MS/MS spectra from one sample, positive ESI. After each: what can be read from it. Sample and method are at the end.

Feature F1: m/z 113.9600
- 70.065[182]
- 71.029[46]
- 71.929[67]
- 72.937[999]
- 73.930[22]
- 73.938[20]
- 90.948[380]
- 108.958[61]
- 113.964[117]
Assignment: Reads as inorganic or metal-containing ion. Eluted at 0.2 min.

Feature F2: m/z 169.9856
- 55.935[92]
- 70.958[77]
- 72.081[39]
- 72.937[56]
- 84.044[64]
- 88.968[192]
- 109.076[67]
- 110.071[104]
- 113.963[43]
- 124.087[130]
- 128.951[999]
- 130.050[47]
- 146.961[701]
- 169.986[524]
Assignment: Reads as inorganic or metal-containing ion. Eluted at 0.3 min.

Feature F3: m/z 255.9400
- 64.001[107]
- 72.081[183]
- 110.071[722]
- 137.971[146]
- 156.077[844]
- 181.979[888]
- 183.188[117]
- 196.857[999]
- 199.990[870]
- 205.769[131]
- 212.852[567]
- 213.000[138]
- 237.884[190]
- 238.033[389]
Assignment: No confident match or formula. Eluted at 0.2 min.

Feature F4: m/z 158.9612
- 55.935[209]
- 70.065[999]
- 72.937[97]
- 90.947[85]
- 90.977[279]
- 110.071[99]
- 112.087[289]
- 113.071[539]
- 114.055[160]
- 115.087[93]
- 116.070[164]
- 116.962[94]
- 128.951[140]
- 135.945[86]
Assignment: Reads as iron adduct ion (FeC3H5NO3+). A better scan would help confirm this. Eluted at 0.2 min.

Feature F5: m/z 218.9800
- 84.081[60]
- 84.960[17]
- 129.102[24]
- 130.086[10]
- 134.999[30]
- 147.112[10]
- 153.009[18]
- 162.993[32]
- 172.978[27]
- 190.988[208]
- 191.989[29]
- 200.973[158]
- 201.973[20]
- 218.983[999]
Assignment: Unknown. Eluted at 0.2 min.

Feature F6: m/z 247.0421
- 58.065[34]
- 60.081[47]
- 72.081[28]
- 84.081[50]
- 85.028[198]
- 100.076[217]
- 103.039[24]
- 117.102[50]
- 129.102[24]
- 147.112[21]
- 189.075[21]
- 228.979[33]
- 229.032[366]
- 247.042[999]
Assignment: Tentative formulas, best first: C5H15N2O5S2+ (71% of fragment height). Losses from the precursor: H2O to 229.032. Fragments with one fitting formula: 103.039 C4H7O3+, 85.028 C4H5O2+. Often a marker: 85.028 (the acylcarnitine marker); isomers are possible. Eluted at 0.3 min.

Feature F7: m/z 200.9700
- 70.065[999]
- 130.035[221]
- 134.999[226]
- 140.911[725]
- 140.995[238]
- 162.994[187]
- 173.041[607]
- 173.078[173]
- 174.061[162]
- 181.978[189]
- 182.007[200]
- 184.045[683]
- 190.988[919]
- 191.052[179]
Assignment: Reads as inorganic or metal-containing ion. A better scan would help confirm this. Eluted at 0.2 min.

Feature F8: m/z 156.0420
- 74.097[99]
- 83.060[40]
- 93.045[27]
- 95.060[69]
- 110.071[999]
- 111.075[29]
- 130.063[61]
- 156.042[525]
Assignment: Reads as inorganic or metal-containing ion. A better scan would help confirm this. Eluted at 0.2 min.

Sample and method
Source: Mus musculus
Acquired on: Q Exactive
Study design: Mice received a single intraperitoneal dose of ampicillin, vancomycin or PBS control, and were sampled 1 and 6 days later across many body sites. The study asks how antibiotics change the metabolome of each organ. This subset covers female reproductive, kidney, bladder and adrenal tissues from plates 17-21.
Extract: methanol-water (1:1)
Sex: female
Method: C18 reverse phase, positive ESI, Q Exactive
Material: ovary
Data set: ABX 3D Mouse Plates 17-21
